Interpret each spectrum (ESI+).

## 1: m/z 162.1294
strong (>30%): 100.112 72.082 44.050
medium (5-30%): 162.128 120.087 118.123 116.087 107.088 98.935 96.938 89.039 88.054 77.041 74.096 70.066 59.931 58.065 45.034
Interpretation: Precursor loses C2H6O to 116.087. Small ions: 100.112 C6H14N+, 89.039 C7H5+, 74.096 C4H12N+, 70.066 C4H8N+, 58.065 C3H8N+, 44.050 C2H6N+. No formula scored well. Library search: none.

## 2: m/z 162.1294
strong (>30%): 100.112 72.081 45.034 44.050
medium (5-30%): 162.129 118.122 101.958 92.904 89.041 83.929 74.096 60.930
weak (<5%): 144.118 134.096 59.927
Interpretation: Small ions: 100.112 C6H14N+, 74.096 C4H12N+, 72.081 C4H10N+, 44.050 C2H6N+. No formula scored well. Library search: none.

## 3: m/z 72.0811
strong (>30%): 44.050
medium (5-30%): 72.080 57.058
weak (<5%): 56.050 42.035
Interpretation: Tentative composition C4H10N+.
Peak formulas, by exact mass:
44.050 = C2H6N+ (C2H4 lost)
72.080 = precursor

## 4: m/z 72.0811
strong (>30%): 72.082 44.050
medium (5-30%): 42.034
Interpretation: Tentative composition C4H10N+.
Peak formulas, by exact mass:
42.034 = C2H4N+ (C2H6 lost)
44.050 = C2H6N+ (C2H4 lost)
72.082 = precursor

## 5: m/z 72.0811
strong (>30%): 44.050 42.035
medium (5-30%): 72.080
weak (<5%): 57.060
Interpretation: Likely formula C4H9N ([M+H]+, ion C4H10N+).
Peak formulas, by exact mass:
42.035 = C2H4N+ (C2H6 lost)
44.050 = C2H6N+ (C2H4 lost)
72.080 = precursor
Possible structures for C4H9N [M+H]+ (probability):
Pyrrolidine, C1CCNC1: 26%
1,2-dimethylaziridine, CC1CN1C: 3%
something else: 71%

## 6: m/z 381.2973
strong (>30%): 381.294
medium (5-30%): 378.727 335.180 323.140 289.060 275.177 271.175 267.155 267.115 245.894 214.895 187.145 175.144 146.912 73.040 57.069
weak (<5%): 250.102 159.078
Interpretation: Small ions: 73.040 C2H5N2O+, 57.069 C4H9+. No formula scored well. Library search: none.

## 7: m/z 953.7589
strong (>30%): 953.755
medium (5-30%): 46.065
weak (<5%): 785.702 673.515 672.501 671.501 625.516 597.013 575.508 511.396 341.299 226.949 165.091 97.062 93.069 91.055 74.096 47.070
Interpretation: Small ions: 91.055 C7H7+, 74.096 C4H12N+, 46.065 C2H8N+. No formula scored well. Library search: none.

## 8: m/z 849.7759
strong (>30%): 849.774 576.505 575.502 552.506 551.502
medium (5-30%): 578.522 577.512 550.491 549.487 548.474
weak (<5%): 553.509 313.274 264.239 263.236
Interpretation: The ion is C53H102NO6+. The selected precursor is its M+1 isotope peak.

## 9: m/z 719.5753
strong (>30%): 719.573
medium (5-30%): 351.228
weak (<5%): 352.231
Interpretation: Probably CE 22:6, C49H76O2, as [M+Na]+.

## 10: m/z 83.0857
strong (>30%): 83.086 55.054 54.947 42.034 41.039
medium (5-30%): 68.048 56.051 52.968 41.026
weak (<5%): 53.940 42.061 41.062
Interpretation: Tentative composition C6H11+. This spectrum alone may not be enough to confirm it.
Peak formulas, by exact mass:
41.039 = C3H5+ (C3H6 lost)
55.054 = C4H7+ (C2H4 lost)
83.086 = precursor

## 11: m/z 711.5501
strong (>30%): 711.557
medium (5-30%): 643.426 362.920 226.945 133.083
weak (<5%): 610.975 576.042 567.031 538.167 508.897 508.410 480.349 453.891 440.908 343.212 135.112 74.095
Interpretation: Small ions: 135.112 C5H15N2O2+, 74.095 C4H12N+. No formula scored well. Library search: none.

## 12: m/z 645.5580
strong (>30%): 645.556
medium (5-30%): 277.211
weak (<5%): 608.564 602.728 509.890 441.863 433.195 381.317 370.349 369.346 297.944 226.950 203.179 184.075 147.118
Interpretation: Small ions: 147.118 C11H15+. Tentative formulas, best first: C40H73N2O4+ 0.14. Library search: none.

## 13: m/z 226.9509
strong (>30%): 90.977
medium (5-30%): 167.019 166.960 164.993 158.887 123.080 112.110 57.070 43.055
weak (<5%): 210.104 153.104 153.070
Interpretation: No formula scored well. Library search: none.

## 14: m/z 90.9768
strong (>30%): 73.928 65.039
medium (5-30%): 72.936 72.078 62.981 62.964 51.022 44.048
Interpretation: Precursor loses CO to 62.981. No formula scored well. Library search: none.

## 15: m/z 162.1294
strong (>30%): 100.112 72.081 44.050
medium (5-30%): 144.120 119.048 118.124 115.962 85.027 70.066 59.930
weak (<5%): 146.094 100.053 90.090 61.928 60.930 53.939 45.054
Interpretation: Small ions: 100.112 C6H14N+, 72.081 C4H10N+, 70.066 C4H8N+, 44.050 C2H6N+. No formula scored well. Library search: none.

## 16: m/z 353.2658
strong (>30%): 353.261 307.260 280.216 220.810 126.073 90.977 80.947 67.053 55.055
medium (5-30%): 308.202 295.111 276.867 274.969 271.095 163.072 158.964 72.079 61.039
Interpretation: Precursor loses CH2O2 to 307.260. Small ions: 72.079 C4H10N+. No formula scored well. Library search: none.

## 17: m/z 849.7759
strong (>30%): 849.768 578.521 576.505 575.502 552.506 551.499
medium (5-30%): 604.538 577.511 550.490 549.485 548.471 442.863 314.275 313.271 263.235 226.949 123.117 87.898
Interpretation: The ion is C53H102NO6+. The selected precursor is its M+1 isotope peak.

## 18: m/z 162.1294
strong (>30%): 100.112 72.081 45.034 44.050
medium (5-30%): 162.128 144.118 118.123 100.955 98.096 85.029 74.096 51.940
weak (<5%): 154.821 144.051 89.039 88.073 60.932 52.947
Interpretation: Small ions: 100.112 C6H14N+, 74.096 C4H12N+, 72.081 C4H10N+, 44.050 C2H6N+. No formula scored well. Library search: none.

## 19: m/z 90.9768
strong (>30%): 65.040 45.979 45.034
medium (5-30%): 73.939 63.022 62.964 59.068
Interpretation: No formula scored well. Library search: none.

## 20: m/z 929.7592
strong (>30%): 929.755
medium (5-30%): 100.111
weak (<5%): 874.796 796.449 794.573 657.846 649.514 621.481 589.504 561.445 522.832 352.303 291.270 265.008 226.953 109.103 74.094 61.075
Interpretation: Tentative composition C61H101O6+.

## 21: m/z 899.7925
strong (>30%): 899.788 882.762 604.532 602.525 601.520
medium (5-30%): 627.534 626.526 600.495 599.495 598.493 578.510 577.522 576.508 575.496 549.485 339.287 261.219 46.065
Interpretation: Precursor loses NH3 to 882.762. Small ions: 46.065 C2H8N+. No formula scored well. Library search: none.

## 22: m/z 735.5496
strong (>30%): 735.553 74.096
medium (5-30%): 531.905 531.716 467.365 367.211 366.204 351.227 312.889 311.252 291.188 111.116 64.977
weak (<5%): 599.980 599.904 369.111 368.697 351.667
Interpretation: Small ions: 111.116 C8H15+, 74.096 C4H12N+. No formula scored well. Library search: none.

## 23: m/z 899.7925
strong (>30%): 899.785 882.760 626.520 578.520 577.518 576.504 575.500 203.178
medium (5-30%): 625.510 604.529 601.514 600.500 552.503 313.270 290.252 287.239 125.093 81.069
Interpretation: Precursor loses NH3 to 882.760. Small ions: 81.069 C6H9+. No formula scored well. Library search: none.

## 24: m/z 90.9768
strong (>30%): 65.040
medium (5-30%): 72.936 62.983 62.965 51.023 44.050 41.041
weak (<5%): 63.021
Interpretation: No formula scored well. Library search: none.

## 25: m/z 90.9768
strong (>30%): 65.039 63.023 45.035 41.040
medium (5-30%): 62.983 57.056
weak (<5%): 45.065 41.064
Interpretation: No formula scored well. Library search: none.

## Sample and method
Source: Homo sapiens
MS platform: 6545 Q-TOF LC/MS
Title: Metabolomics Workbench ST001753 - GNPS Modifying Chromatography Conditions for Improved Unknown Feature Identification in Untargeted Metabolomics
Keywords: GNPS
